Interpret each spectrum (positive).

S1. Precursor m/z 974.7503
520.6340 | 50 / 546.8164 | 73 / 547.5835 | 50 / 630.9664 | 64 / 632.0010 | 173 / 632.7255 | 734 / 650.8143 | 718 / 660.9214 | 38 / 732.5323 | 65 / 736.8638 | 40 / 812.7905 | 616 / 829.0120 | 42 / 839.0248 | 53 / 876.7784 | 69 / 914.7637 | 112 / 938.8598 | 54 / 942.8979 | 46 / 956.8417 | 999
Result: Tentative composition C54H104NO13+. This scan alone may not settle the call. Some main peaks are unassigned, so the spectrum may be mixed. Retention time: 62.5 min.

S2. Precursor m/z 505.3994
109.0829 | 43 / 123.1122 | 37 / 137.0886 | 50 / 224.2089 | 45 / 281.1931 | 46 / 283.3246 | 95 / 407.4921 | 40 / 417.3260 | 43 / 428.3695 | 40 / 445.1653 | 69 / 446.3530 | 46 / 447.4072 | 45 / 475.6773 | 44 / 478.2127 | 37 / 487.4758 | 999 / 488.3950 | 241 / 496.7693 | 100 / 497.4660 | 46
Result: Tentative composition C30H53N2O4+. This scan alone may not settle the call. Retention time: 62.6 min.

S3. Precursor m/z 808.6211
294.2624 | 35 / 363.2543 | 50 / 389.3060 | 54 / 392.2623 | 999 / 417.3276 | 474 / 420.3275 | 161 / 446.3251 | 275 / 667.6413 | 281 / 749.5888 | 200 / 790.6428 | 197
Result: Tentative composition C47H87NO7P+. This scan alone may not settle the call. Retention time: 62.7 min.
Peak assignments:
  363.2543 C22H35O4+
  389.3060 C25H41O3+
  420.3275 C29H42NO+
  446.3251 C27H44NO4+
  667.6413 C46H83O2+

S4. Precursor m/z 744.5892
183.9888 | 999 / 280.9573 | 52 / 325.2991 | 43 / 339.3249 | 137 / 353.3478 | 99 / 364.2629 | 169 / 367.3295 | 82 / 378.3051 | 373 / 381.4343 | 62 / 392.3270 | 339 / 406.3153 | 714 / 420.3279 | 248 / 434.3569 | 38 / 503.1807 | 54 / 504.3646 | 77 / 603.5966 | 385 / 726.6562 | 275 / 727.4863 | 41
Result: Tentative composition C42H83NO7P+. This scan alone may not settle the call. Retention time: 62.7 min.

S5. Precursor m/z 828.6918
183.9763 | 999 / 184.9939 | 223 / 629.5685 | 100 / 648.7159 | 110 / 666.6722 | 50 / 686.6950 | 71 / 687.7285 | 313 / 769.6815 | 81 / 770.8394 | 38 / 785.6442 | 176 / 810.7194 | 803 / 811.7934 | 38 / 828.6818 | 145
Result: Tentative composition C48H94NO9+. This scan alone may not settle the call. Some main peaks are unassigned, so the spectrum may be mixed. Retention time: 62.7 min.

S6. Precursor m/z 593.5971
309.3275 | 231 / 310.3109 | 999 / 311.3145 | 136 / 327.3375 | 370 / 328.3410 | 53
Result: [M+H]+ of C38H76N2O2; probably CCCCCCCCCCCCCCCCCC(=O)NCCNC(=O)CCCCCCCCCCCCCCCCC or a near isomer. Retention time: 62.7 min.
Peak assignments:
  309.3275 C20H41N2+
  310.3109 C20H40NO+
  327.3375 C20H43N2O+
Possible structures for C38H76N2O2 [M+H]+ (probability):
  CCCCCCCCCCCCCCCCCC(=O)NCCNC(=O)CCCCCCCCCCCCCCCCC (0.75)
  none of these (0.25)

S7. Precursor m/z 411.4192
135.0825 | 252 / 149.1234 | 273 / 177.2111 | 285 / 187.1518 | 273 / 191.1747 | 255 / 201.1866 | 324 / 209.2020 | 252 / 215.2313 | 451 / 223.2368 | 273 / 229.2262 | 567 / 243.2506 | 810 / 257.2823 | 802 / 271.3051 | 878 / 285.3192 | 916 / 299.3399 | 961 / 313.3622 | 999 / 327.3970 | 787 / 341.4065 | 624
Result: Tentative composition C27H55O2+. This scan alone may not settle the call. Some main peaks are unassigned, so the spectrum may be mixed. Retention time: 62.8 min.

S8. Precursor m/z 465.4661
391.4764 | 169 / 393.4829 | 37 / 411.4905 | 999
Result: Tentative composition C31H61O2+. This ion alone may not settle the call. Some main peaks are unassigned, so the spectrum may be mixed. Retention time: 62.8 min.

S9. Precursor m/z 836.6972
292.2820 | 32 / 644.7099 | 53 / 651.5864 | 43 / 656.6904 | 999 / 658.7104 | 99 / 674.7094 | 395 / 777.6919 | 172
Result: The ion is C50H94NO8+. This scan alone may not settle the call. Retention time: 62.8 min.

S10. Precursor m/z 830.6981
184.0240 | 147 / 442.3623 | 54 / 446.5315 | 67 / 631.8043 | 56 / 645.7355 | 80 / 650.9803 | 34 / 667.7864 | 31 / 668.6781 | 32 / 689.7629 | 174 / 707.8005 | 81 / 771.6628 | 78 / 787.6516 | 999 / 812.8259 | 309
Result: The ion is C48H97NO7P+. This scan alone may not settle the call. Retention time: 62.8 min.

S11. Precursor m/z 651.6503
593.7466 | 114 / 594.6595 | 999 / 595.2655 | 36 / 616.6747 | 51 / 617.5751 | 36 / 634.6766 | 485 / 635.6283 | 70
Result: Reads as inorganic or metal-containing ion. Retention time: 62.8 min.

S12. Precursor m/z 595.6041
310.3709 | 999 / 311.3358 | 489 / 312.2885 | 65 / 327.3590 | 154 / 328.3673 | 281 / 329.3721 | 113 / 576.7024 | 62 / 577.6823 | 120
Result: Tentative composition C38H77N2O2+. What was isolated is the M+2 isotope of that ion. Retention time: 62.9 min.

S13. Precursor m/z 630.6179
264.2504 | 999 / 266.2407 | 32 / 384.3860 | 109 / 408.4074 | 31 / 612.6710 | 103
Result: Tentative composition C42H80NO2+. This scan alone may not settle the call. Retention time: 62.9 min.

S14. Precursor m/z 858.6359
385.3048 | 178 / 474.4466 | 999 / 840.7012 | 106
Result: The ion is C51H89NO7P+. This scan alone may not settle the call. Retention time: 63.0 min.

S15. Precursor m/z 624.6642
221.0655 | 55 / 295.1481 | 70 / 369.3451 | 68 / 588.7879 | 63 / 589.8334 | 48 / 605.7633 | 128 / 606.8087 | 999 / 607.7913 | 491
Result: Reads as inorganic or metal-containing ion. Retention time: 63.1 min.

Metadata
Organism or sample type: Homo sapiens
MS platform: LTQ Orbitrap Velos
Study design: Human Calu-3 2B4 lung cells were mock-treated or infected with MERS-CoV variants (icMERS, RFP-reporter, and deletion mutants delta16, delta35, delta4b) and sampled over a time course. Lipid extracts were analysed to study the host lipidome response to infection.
Time: 18 hours
Treatment: MERS-CoV delta16 mutant infection
Method: lipidomics, positive mode
Material: Calu-3 2B4 cells
Data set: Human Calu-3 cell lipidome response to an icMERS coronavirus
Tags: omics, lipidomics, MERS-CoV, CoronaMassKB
